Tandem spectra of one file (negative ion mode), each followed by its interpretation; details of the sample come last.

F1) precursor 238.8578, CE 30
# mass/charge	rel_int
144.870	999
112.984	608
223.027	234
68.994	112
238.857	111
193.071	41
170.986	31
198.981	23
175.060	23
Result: Reads as inorganic or metal-containing ion. RT 4.3 min.

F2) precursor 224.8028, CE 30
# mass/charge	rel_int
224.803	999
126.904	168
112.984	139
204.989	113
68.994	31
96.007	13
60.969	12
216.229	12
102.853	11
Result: Reads as inorganic or metal-containing ion. RT 4.1 min.

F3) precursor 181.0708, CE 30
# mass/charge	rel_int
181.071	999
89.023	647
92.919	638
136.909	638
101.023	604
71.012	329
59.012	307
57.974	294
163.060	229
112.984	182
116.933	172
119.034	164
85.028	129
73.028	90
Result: The ion is C6H13O6-. The spectrum may be mixed. RT 4.7 min.

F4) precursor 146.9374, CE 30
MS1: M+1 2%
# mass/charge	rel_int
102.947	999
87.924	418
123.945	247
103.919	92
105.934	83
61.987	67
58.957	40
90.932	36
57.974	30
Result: Reads as inorganic or metal-containing ion. RT 3.5 min.

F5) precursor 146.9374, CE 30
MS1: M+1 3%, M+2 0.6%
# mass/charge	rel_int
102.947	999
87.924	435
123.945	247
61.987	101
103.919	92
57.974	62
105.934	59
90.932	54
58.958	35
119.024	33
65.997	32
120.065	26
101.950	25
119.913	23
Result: Reads as inorganic or metal-containing ion. RT 4.4 min.

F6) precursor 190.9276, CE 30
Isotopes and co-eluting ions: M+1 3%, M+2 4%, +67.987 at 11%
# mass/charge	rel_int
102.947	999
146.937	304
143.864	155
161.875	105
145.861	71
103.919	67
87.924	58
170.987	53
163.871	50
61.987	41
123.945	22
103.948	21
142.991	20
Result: Reads as inorganic or metal-containing ion. RT 4.9 min.

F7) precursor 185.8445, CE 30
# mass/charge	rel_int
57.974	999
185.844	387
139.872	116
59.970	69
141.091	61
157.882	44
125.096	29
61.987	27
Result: Reads as inorganic or metal-containing ion. RT 3.9 min.

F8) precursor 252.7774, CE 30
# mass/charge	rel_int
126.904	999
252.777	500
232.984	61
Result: Reads as inorganic or metal-containing ion. RT 4.2 min.

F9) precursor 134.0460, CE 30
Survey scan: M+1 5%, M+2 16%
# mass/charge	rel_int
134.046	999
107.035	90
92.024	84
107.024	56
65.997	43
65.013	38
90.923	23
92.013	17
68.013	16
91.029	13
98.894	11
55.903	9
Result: Precursor loses HCN to 107.035. Small ions: 107.035 C3H7O4-. RT 4.8 min.

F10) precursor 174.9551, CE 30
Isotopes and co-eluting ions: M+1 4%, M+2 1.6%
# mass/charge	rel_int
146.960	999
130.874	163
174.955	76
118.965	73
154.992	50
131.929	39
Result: Reads as calcium adduct ion (CaC3H3O6-). RT 4.2 min.

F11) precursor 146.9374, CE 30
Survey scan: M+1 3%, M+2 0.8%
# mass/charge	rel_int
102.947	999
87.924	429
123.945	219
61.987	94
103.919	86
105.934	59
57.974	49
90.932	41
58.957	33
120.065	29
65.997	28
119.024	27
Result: Reads as inorganic or metal-containing ion. RT 4.8 min.

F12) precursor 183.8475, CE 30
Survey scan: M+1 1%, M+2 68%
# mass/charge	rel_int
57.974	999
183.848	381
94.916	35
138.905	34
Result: Reads as inorganic or metal-containing ion. RT 3.9 min.

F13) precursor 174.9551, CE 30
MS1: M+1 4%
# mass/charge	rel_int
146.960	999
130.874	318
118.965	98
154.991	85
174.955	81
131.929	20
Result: Reads as inorganic or metal-containing ion. RT 3.4 min.

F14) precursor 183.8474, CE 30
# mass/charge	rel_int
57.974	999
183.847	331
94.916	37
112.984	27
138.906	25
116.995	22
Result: Reads as inorganic or metal-containing ion. RT 4.9 min.

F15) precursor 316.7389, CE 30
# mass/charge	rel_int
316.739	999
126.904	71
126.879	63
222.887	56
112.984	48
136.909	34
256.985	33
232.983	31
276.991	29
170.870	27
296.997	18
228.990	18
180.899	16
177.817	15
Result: Reads as inorganic or metal-containing ion. RT 4.8 min.

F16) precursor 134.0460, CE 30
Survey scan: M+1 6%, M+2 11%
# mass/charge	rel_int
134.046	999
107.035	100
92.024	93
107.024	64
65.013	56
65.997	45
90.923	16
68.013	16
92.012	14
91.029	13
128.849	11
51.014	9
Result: Precursor loses HCN to 107.035. Small ions: 107.035 C3H7O4-. RT 4.0 min.

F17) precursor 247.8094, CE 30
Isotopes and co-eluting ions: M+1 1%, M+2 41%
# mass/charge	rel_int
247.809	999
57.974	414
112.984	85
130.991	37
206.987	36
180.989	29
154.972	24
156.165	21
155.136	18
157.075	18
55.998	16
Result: Reads as inorganic or metal-containing ion. RT 3.8 min.

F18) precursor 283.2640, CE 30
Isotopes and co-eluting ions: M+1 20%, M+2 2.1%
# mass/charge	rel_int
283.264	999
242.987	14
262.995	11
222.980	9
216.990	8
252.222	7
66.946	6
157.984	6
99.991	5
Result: Tentative composition C18H35O2-. RT 3.4 min.

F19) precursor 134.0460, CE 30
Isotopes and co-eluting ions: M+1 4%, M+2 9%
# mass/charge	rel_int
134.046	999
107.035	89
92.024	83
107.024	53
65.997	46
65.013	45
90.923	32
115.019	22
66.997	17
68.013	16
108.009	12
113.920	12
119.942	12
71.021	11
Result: Precursor loses HCN to 107.035. Small ions: 107.035 C3H7O4-. RT 3.5 min.

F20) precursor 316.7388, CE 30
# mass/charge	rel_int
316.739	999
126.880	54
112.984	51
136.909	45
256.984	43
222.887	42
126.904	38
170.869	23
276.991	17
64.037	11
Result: Reads as inorganic or metal-containing ion. RT 4.4 min.

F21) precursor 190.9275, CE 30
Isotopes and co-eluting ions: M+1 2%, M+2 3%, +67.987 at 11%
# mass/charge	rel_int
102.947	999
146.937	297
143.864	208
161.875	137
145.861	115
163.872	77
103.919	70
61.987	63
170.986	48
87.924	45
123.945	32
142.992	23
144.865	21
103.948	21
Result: Reads as inorganic or metal-containing ion. RT 3.5 min.

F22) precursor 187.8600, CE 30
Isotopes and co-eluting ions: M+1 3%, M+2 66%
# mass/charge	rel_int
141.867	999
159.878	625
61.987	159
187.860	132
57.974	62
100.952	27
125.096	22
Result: Reads as inorganic or metal-containing ion. RT 3.5 min.

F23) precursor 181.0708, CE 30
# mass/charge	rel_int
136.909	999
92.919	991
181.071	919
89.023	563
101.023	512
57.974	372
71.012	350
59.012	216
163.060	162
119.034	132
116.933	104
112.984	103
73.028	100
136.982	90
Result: The ion is C6H13O6-. The spectrum may be mixed. RT 3.3 min.

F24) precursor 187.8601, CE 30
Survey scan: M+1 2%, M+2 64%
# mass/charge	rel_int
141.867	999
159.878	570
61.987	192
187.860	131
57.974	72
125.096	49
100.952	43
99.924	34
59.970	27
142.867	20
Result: Reads as inorganic or metal-containing ion. RT 4.5 min.

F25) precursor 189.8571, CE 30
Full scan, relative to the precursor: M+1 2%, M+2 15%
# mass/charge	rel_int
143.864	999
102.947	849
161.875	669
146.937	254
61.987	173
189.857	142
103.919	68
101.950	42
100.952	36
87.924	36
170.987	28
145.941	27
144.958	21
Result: Reads as inorganic or metal-containing ion. RT 3.5 min.

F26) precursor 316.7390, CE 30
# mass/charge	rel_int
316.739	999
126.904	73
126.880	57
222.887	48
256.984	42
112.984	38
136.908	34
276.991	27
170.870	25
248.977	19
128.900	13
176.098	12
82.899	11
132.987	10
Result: Reads as inorganic or metal-containing ion. RT 3.7 min.

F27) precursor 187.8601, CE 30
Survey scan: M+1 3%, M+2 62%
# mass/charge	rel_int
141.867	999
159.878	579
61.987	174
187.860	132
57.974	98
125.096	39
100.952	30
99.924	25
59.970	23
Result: Reads as inorganic or metal-containing ion. RT 3.9 min.

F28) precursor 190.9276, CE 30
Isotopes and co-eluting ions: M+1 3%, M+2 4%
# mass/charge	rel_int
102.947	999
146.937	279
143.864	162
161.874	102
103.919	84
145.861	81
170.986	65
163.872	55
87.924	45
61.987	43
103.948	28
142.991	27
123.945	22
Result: Reads as inorganic or metal-containing ion. RT 4.5 min.

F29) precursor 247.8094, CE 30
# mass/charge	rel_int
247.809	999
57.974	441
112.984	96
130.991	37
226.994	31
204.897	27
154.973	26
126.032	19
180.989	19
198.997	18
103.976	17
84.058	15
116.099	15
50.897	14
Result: Reads as inorganic or metal-containing ion. RT 4.6 min.

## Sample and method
Species: Homo sapiens
Mass spectrometer: Thermo LTQ XL
Study design: Lipidomic profiling of lung tissue from non-small cell lung cancer patients (adenocarcinoma and squamous cell carcinoma) to find discriminant lipids. Tumor tissue was compared with paired adjacent and distant normal tissue, with discovery and validation sets.
Material: lung tissue
Method: reversed phase C18 UPLC, LTQ XL
Run details: chromatography: Reversed phase; ACQUITY UPLC BEH C18 (50 x 2.1mm,1.7um)
Title: Tissue Lipidomic Profiling for Detection of Non-Small Cell Lung Cancer
Accession: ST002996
